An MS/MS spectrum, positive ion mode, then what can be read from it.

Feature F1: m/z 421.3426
55.055 6 C4H7+
57.070 3
67.054 5 C5H7+
69.070 11 C5H9+
70.065 9 C4H8N+
71.086 2
81.070 8 C6H9+
83.086 9 C6H11+
86.060 83 C4H8NO+
93.070 2
95.086 10 C7H11+
97.101 7 C7H13+
109.101 7 C8H13+
121.101 3
123.117 4
126.055 100 C6H8NO2+
135.117 2
143.082 49 C6H11N2O2+
149.133 2
279.269 8 C19H35O+ loss of C6H10N2O2
308.295 39 C20H38NO+ loss of C5H7NO2
336.291 10 C21H38NO2+ loss of C4H7NO
-> Tentative composition C25H45N2O3+. tR 509 s.

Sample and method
Species: Labrenzia alba
MS platform: Q Exactive Plus
Study design: Extracts of marine coral-associated bacterial isolates grown on different media were profiled by LC-MS/MS for molecular networking. The design is a survey of isolates rather than a controlled comparison.
Preparation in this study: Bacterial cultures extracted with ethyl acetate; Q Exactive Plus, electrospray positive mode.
Sample metadata: extract: ethyl acetate; material: bacterial culture extract from marine coral isolate; method: Q Exactive Plus, positive ESI
Project: 18 Bacterial Strains 03092020
Tags: marine, bacteria
MassIVE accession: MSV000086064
